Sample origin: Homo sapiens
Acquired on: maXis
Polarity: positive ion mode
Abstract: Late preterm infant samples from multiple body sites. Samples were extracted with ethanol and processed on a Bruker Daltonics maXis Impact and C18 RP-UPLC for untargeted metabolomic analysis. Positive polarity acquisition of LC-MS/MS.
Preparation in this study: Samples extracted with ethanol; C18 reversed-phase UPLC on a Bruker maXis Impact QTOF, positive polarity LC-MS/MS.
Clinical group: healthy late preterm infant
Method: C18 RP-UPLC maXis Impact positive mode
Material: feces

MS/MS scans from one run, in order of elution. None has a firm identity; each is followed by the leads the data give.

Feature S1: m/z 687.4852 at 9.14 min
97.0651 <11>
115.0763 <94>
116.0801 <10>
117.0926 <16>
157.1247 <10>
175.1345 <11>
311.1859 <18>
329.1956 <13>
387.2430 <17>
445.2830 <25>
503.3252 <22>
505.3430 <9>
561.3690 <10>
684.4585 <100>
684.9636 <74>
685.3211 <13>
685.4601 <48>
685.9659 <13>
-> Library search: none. No confident formula. Small ions: 157.1247 C9H17O2+.

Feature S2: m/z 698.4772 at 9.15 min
89.0600 <2>
115.0760 <7> [C6H11O2+]
117.0915 <4> [C6H13O2+]
133.0885 <3>
156.0964 <2>
177.1110 <2>
185.1156 <3>
311.0038 <2>
311.1856 <3> [C17H27O5+]
311.2943 <2> [C20H39O2+]
329.1981 <2>
388.2354 <2>
389.2542 <2>
445.2859 <2>
447.2994 <2>
621.4236 <2>
695.4630 <3>
698.4763 <100> [precursor]
-> Likely formula C38H68NO8P ([M+H]+, ion C38H69NO8P+). A better scan would help confirm this. Confidence 0.77.

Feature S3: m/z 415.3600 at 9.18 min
83.0880 <8>
93.0700 <6> [C7H9+]
95.0867 <12> [C7H11+]
109.1002 <13> [C8H13+]
131.0870 <6> [C10H11+]
135.1178 <17> [C10H15+]
145.0996 <8>
147.1166 <7> [C11H15+]
149.1317 <6> [C11H17+]
157.1012 <9> [C12H13+]
159.1197 <11>
161.1325 <6> [C12H17+]
173.1360 <9>
175.1142 <18> [C12H15O+]
253.1948 <7>
397.3510 <30> [C28H45O+ (H2O lost)]
398.3532 <10>
415.3602 <100> [precursor]
-> Likely formula C28H46O2 ([M+H]+, ion C28H47O2+). Class: Steroids and steroid derivatives. A better scan would help confirm this. Confidence 0.72.
Ranked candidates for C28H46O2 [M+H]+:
CC(C)C(C)CC(O)C(C)C1CCC2C3=CC=C4CC(O)CCC4(C)C3CCC21C 6%
CC(C)C(C)C(O)CC(C)C1CCC2C3=CC=C4CC(O)CCC4(C)C3CCC21C 5%
CCC(CCCC1CCC2C3C(=O)C=C4CC(O)CCC4(C)C3CCC12C)C(C)C 5%
CC(CCCC(C)(C)C)C1CCC2C3C(=O)C=C4CC(O)CCC4(C)C3CCC12C 3%
not listed 81%

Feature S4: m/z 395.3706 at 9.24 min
81.0716 <23> [C6H9+]
95.0871 <26> [C7H11+]
105.0718 <25> [C8H9+]
107.0869 <22> [C8H11+]
109.1029 <22> [C8H13+]
119.0871 <14> [C9H11+]
131.0868 <26> [C10H11+]
133.1024 <48> [C10H13+]
135.1173 <16> [C10H15+]
145.1024 <100> [C11H13+]
147.1184 <57> [C11H15+]
157.1022 <26> [C12H13+]
159.1183 <93> [C12H15+]
161.1339 <22> [C12H17+]
173.1338 <27> [C13H17+]
199.1499 <22> [C15H19+]
213.1649 <17> [C16H21+]
395.3707 <73> [precursor]
-> Best ion formula, uncertain: C29H47+. Class: Steroids and steroid derivatives. Confidence 0.88.
Ranked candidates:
Ikshusterol, CCC(CCC(C)C1CCC2C3C(O)C=C4CC(O)CCC4(C)C3CCC12C)C(C)C as [M+H-2H2O]+ 19%
Stigmast-4-ene-3,6-diol, CCC(CCC(C)C1CCC2C3CC(O)C4=CC(O)CCC4(C)C3CCC12C)C(C)C as [M+H-2H2O]+ 4%
CCC(CCC(C)C1CCC2C3C=CC4=CC=CCC4(C)C3CCC12C)C(C)C as [M+H]+ 4%
not listed 73%

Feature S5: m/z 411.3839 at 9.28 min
81.0711 <6> [C6H9+]
95.0880 <11>
107.0871 <9> [C8H11+]
109.1022 <100> [C8H13+]
110.1063 <6>
123.1178 <7> [C9H15+]
135.1189 <8> [C10H15+]
145.1034 <11> [C11H13+]
147.1195 <9>
149.1334 <6> [C11H17+]
159.1188 <31> [C12H15+]
161.1351 <10> [C12H17+]
173.1339 <11> [C13H17+]
177.1267 <9> [C12H17O+]
199.1483 <7>
213.1676 <12>
255.2158 <6>
395.3702 <24>
-> Likely formula C26H50O3 ([M+H]+, ion C26H51O3+). A better scan would help confirm this. Confidence 0.87.

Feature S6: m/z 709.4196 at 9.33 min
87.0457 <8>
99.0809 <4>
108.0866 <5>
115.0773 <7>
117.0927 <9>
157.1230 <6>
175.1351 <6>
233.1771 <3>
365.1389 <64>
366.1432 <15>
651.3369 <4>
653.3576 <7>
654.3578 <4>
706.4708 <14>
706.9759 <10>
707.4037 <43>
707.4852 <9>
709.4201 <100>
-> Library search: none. Ranked ion formulas (unconfirmed): C38H61O12+ (79% of fragment height). Mass differences fit C4H8 to 653.3576. Small ions: 87.0457 C4H7O2+.

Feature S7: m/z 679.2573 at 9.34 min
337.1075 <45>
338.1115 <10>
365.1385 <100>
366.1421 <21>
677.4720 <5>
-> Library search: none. Ranked ion formulas (unconfirmed): C31H44NaO15+ (90% of fragment height); C28H43N2O17+ (90% of fragment height).

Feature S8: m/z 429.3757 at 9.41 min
81.0722 <5>
95.0875 <7> [C7H11+]
107.0868 <4> [C8H11+]
109.1028 <5> [C8H13+]
123.1174 <4> [C9H15+]
133.1011 <4> [C10H13+]
135.1171 <5> [C10H15+]
145.1022 <5> [C11H13+]
147.1188 <5> [C11H15+]
157.1022 <5> [C12H13+]
159.1176 <9> [C12H15+]
163.1130 <4> [C11H15O+]
175.1132 <12> [C12H15O+]
253.1961 <4>
393.3545 <8> [C29H45+ (2 H2O lost)]
411.3648 <25> [C29H47O+ (H2O lost)]
412.3690 <7>
429.3765 <100> [precursor]
-> [M+H]+ of C29H48O2; a weak lead is CCC(CCC(C)C1CCC2C3C(=O)C=C4CC(O)CCC4(C)C3CCC12C)C(C)C or something close to it. Class: Steroids and steroid derivatives. Confidence 0.51.
Ranked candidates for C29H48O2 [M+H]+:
CCC(CCC(C)C1CCC2C3C(=O)C=C4CC(O)CCC4(C)C3CCC12C)C(C)C 35%
CCC(CCC(C)C1CCC2C3C(C=O)=C4CC(O)CCC4(C)C3CCC12C)C(C)C 7%
Stigmastane-3,6-dione, CCC(CCC(C)C1CCC2C3CC(=O)C4CC(=O)CCC4(C)C3CCC12C)C(C)C 5%
not listed 53%
